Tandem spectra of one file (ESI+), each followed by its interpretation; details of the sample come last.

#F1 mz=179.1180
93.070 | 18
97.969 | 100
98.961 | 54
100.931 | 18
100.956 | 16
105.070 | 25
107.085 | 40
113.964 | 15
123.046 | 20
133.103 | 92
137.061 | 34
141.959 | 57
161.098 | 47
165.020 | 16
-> Tentative composition C10H15N2O+. RT 200 s.

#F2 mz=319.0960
123.045 | 16 = C7H7O2+
147.046 | 22
165.054 | 26 = C9H9O3+
167.034 | 100 = C8H7O4+
168.038 | 9
197.047 | 4
209.048 | 3
266.090 | 3
319.095 | 3 = precursor
-> Tentative composition C20H15O4+. A better scan would help confirm this. RT 215 s.

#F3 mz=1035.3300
85.029 | 5 = C4H5O2+
145.051 | 8 = C6H9O4+
147.045 | 38 = C9H7O2+
148.049 | 4
163.061 | 4 = C6H11O5+
279.086 | 9 = C14H15O6+
287.056 | 47 = C15H11O6+
288.059 | 8
291.086 | 8 = C15H15O6+
309.098 | 100 = C15H17O7+
310.100 | 18
441.139 | 16 = C20H25O11+
442.144 | 4
455.155 | 5 = C21H27O11+
-> Tentative composition C48H59O25+. RT 219 s.

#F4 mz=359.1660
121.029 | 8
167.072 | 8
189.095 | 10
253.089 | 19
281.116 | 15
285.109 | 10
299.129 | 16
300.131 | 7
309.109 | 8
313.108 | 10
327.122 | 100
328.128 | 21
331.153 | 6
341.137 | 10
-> Reads as metal adduct ion. RT 238 s.

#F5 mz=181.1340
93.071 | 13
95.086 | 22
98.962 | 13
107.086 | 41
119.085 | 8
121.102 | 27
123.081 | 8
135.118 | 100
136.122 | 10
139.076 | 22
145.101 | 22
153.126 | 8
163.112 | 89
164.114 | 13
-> Tentative composition C10H17N2O+. Another ion of the same compound would help confirm this. RT 311 s.

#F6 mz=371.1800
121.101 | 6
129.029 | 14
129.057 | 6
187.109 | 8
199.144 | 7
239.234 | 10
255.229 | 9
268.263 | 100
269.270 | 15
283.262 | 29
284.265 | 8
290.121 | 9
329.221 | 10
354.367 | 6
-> Reads as siloxane background ion. A better scan would help confirm this. RT 517 s.

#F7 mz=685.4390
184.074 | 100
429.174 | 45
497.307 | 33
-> Reads as siloxane background ion. A better scan would help confirm this. RT 537 s.

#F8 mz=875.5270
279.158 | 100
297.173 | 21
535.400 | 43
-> Tentative composition C43H81NaO14P+. Another ion of the same compound would help confirm this. RT 539 s.

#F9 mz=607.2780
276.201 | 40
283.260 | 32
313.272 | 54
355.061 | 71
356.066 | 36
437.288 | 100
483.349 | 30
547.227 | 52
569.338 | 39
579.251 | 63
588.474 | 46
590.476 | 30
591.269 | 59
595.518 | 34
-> Reads as siloxane background ion. A better scan would help confirm this. RT 545 s.

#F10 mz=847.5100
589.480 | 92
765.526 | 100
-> Reads as siloxane background ion. A better scan would help confirm this. RT 577 s.

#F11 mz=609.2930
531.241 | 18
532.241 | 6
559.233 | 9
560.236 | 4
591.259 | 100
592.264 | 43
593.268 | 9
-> Reads as siloxane background ion. A better scan would help confirm this. RT 577 s.

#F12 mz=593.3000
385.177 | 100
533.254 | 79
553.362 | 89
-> Reads as siloxane background ion. A better scan would help confirm this. RT 599 s.

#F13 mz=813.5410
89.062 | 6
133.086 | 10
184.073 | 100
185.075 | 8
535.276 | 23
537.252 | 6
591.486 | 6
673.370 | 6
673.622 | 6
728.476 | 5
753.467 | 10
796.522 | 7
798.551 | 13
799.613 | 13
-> Reads as siloxane background ion. A better scan would help confirm this. RT 613 s.

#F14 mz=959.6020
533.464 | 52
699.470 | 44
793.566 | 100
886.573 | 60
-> Reads as siloxane background ion. A better scan would help confirm this. RT 654 s.

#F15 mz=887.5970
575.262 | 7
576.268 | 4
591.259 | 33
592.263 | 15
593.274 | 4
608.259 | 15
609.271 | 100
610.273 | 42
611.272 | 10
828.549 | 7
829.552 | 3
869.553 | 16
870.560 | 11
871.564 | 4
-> Reads as siloxane background ion. A better scan would help confirm this. RT 665 s.

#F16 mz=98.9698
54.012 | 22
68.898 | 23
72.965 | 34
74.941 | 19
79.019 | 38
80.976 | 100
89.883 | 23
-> Reads as inorganic or metal-containing ion. RT 695 s.

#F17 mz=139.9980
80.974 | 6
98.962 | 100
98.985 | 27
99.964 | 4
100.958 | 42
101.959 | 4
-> Reads as inorganic or metal-containing ion. RT 696 s.

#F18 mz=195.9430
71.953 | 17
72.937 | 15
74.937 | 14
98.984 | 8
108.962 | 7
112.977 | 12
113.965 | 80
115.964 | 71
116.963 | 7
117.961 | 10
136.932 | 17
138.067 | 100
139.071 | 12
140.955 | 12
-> Reads as inorganic or metal-containing ion. RT 698 s.

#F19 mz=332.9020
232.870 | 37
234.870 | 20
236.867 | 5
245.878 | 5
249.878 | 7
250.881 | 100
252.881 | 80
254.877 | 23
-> Reads as inorganic or metal-containing ion. RT 700 s.

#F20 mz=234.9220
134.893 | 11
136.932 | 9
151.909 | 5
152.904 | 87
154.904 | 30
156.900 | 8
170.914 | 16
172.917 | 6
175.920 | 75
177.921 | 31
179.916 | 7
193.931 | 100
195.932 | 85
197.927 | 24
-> Reads as inorganic or metal-containing ion. RT 701 s.

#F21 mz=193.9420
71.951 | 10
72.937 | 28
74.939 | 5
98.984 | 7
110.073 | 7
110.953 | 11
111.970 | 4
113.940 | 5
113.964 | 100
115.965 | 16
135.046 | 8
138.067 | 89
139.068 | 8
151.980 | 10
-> Reads as inorganic or metal-containing ion. RT 701 s.

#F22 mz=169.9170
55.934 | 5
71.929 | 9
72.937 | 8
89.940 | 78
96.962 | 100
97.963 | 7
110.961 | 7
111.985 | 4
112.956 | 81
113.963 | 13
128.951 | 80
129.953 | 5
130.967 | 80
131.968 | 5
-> Reads as inorganic or metal-containing ion. RT 724 s.

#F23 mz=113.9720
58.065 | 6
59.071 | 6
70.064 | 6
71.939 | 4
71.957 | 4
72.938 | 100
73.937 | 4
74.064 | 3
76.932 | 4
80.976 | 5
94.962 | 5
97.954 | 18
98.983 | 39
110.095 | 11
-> Reads as inorganic or metal-containing ion. RT 728 s.

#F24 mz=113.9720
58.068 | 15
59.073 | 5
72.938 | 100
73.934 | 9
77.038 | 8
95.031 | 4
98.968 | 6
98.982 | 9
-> Reads as inorganic or metal-containing ion. RT 767 s.

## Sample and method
Source: Camellia sinensis
Material: green tea
Data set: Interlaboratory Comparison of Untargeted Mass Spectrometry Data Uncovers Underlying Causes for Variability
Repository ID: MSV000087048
